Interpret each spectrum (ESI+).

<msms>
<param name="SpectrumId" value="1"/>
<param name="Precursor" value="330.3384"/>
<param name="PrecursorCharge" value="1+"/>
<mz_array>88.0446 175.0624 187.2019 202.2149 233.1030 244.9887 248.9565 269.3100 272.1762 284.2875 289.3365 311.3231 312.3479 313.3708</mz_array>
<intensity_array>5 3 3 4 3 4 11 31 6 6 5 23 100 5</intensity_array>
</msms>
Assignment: Best ion formula, uncertain: C20H44NO2+. Some main peaks are unassigned, so the spectrum may be mixed. It comes off at 1512 s.

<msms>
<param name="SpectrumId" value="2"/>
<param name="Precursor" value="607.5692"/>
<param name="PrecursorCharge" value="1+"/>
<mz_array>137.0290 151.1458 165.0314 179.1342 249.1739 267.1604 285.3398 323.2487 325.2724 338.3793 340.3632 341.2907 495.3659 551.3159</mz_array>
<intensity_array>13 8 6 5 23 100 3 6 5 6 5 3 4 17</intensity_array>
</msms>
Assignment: Best ion formula, uncertain: C39H75O4+. It comes off at 1513 s.

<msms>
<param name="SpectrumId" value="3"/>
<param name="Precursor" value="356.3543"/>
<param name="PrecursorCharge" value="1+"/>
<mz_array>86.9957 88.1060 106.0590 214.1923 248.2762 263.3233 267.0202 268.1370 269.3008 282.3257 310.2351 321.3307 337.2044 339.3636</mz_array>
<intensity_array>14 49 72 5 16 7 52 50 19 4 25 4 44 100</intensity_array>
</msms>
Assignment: Ion formula C22H46NO2+; adduct and structure open. Some main peaks are unassigned, so the spectrum may be mixed. It comes off at 1515 s.

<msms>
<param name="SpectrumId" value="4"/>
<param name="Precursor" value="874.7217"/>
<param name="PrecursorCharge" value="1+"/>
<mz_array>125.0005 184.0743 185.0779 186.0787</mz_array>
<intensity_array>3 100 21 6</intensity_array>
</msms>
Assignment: Tentatively the lipid PC 42:1 (C50H98NO8P, [M+H]+). The selected precursor is its M+2 isotope peak. It comes off at 1515 s.

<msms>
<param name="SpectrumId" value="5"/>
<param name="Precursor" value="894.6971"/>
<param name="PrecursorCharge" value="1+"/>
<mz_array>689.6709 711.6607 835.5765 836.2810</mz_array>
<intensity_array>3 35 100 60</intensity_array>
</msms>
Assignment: Best ion formula, uncertain: C50H98NNaO8P+. This ion alone may not settle the call. Some main peaks are unassigned, so the spectrum may be mixed. It comes off at 1516 s.

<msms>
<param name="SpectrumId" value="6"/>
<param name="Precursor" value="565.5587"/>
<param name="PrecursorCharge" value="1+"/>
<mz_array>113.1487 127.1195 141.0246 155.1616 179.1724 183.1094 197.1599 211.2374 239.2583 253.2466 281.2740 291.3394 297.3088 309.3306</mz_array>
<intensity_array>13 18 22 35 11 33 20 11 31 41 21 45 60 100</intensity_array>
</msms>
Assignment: Best ion formula, uncertain: C37H73O3+. This ion alone may not settle the call. Some main peaks are unassigned, so the spectrum may be mixed. It comes off at 1517 s.

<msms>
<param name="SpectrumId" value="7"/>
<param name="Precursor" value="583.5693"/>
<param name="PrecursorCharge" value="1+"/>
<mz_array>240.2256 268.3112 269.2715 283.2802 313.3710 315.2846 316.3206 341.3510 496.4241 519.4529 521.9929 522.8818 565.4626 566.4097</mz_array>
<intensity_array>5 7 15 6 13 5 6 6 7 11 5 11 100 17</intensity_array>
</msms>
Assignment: Ion formula C37H75O4+; adduct and structure open. This scan alone may not settle the call. Some main peaks are unassigned, so the spectrum may be mixed. It comes off at 1518 s.

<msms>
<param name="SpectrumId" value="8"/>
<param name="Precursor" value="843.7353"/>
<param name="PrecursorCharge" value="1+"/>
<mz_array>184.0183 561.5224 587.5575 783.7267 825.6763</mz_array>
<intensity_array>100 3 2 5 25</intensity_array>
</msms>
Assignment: Best ion formula, uncertain: C49H100N2O6P+. This scan alone may not settle the call. It comes off at 1522 s.

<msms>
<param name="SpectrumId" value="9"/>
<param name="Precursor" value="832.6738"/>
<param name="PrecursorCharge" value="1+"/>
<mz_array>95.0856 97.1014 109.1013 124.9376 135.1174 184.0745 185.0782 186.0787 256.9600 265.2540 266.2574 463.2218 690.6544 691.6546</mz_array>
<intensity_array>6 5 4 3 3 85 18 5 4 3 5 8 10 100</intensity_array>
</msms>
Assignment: Best ion formula, uncertain: C47H93NO8P+. The selected precursor is its M+2 isotope peak. It comes off at 1522 s.

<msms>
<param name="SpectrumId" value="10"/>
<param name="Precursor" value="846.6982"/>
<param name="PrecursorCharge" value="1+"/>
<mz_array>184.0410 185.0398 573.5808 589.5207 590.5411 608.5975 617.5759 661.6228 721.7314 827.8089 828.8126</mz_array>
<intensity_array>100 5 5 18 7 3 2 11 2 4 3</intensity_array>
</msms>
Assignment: Tentatively the lipid PC 40:0 (C48H96NO8P, [M+H]+). It comes off at 1523 s.
Annotated peaks: 184.0410: C11H6NO2+

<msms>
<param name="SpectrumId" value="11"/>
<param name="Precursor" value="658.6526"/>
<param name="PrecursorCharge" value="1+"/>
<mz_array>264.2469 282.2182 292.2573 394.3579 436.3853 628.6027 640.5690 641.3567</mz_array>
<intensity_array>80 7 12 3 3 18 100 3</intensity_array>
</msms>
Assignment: Ion formula C44H84NO2+; adduct and structure open. This scan alone may not settle the call. It comes off at 1527 s.

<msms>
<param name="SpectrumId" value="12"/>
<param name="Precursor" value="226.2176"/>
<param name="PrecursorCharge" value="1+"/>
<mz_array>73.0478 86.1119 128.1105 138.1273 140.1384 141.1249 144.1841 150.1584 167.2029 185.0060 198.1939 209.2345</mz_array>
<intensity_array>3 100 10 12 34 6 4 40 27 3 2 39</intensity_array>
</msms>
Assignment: Best ion formula, uncertain: C14H28NO+. This ion alone may not settle the call. Some main peaks are unassigned, so the spectrum may be mixed. It comes off at 1527 s.

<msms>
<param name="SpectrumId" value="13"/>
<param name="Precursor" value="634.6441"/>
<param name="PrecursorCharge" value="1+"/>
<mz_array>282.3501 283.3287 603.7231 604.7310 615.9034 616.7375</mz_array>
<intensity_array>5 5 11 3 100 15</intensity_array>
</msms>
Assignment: Likely inorganic or metal-containing ion. It comes off at 1530 s.

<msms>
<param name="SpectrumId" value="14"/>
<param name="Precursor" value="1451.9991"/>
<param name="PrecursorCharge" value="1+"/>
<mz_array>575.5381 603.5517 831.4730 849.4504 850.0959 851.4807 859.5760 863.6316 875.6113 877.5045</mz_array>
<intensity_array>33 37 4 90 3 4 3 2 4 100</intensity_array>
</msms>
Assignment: Best ion formula, uncertain: C79H146NaO17P2+. This scan alone may not settle the call. Some main peaks are unassigned, so the spectrum may be mixed. It comes off at 1532 s.

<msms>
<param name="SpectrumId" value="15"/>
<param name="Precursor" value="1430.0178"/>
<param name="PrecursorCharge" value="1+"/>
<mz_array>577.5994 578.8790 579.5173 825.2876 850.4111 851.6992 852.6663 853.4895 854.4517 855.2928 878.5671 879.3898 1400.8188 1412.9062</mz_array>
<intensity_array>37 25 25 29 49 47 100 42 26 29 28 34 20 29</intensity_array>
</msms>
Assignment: Best ion formula, uncertain: C79H147O17P2+. This ion alone may not settle the call. Some main peaks are unassigned, so the spectrum may be mixed. It comes off at 1533 s.

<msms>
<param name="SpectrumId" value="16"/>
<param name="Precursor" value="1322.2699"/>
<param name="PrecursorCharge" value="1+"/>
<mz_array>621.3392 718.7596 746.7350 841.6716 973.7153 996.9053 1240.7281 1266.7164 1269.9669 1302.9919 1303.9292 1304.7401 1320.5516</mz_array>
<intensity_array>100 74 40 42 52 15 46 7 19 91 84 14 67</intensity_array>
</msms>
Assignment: Best ion formula, uncertain: C84H166N2NaO6+. This ion alone may not settle the call. It comes off at 1533 s.

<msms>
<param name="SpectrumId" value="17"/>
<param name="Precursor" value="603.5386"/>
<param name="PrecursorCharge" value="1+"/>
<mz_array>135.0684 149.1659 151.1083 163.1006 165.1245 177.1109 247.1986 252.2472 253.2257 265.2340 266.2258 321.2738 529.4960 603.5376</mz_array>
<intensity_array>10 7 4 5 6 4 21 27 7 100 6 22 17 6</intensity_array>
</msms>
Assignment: Ion formula C39H71O4+; adduct and structure open. This scan alone may not settle the call. Some main peaks are unassigned, so the spectrum may be mixed. It comes off at 1534 s.

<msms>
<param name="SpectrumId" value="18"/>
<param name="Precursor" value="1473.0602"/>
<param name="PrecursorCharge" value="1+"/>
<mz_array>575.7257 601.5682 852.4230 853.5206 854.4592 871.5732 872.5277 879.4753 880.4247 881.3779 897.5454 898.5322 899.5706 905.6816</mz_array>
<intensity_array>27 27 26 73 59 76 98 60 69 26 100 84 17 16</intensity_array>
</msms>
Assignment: Best ion formula, uncertain: C81H152NO17P2+. Some main peaks are unassigned, so the spectrum may be mixed. It comes off at 1537 s.

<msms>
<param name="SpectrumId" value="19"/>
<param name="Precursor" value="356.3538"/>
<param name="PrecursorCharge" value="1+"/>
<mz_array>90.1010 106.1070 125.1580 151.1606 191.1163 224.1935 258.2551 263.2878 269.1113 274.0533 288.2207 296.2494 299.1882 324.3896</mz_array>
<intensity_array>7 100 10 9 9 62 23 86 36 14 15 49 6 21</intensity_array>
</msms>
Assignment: Best ion formula, uncertain: C22H46NO2+. Some main peaks are unassigned, so the spectrum may be mixed. It comes off at 1541 s.

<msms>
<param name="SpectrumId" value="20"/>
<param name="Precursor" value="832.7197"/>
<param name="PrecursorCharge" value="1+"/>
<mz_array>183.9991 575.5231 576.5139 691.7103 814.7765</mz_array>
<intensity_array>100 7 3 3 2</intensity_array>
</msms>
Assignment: Best ion formula, uncertain: C48H99NO7P+. This scan alone may not settle the call. It comes off at 1546 s.

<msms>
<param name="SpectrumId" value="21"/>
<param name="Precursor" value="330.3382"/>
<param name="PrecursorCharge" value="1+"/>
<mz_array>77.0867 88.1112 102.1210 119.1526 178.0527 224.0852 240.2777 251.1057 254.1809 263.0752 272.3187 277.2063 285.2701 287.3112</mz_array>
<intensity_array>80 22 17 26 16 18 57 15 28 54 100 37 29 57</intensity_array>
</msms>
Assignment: Best ion formula, uncertain: C20H44NO2+. Some main peaks are unassigned, so the spectrum may be mixed. It comes off at 1548 s.

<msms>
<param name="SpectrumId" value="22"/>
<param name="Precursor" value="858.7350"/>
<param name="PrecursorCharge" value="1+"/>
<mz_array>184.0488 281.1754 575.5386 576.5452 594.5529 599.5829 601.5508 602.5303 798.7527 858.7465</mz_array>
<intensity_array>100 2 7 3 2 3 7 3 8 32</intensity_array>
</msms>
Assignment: Best ion formula, uncertain: C50H101NO7P+. This scan alone may not settle the call. It comes off at 1549 s.

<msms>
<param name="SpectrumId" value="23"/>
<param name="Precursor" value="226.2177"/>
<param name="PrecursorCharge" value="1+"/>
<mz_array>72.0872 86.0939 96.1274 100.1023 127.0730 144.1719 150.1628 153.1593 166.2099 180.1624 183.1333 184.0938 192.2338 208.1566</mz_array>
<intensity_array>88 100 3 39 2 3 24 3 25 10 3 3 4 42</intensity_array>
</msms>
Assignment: Best ion formula, uncertain: C14H28NO+. This scan alone may not settle the call. Some main peaks are unassigned, so the spectrum may be mixed. It comes off at 1551 s.

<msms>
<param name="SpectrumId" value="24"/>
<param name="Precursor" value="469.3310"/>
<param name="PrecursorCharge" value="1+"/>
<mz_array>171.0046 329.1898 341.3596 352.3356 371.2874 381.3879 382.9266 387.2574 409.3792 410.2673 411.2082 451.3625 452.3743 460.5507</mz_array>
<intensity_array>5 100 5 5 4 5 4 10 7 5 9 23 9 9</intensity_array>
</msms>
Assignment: Best ion formula, uncertain: C26H41N6O2+. This scan alone may not settle the call. Some main peaks are unassigned, so the spectrum may be mixed. It comes off at 1552 s.

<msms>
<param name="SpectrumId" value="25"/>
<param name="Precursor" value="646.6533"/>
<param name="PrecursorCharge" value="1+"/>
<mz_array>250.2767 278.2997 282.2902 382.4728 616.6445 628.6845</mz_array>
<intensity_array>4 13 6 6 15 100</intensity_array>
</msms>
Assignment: Ion formula C43H84NO2+; adduct and structure open. This scan alone may not settle the call. Some main peaks are unassigned, so the spectrum may be mixed. It comes off at 1553 s.

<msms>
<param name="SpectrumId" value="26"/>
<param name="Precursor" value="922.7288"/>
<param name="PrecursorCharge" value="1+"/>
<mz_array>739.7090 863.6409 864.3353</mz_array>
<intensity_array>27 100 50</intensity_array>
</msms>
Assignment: Best ion formula, uncertain: C52H102NNaO8P+. This ion alone may not settle the call. It comes off at 1558 s.

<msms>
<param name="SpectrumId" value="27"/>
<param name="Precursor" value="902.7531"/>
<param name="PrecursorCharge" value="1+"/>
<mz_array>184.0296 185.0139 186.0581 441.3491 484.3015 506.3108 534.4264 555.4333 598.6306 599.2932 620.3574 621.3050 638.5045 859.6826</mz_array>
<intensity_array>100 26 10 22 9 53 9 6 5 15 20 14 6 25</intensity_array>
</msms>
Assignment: Best ion formula, uncertain: C52H103NO8P+. The selected precursor is its M+2 isotope peak. It comes off at 1559 s.

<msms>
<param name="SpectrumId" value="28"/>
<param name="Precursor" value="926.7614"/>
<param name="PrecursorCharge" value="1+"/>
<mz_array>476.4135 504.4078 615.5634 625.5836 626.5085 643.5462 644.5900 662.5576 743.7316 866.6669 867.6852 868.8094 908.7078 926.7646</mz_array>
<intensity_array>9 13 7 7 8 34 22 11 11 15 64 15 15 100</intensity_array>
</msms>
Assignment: Best ion formula, uncertain: C54H105NO8P+. This ion alone may not settle the call. It comes off at 1561 s.

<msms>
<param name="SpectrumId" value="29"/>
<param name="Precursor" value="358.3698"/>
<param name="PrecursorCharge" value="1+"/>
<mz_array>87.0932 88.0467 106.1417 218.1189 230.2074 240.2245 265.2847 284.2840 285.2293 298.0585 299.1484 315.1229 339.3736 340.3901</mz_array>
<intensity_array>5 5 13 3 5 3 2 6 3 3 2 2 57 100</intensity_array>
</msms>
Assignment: Best ion formula, uncertain: C22H48NO2+. It comes off at 1563 s.

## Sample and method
Organism: Homo sapiens
Acquired on: LTQ Orbitrap Velos
Strain: HEK293T
Time: 48 h
Material: cells
Data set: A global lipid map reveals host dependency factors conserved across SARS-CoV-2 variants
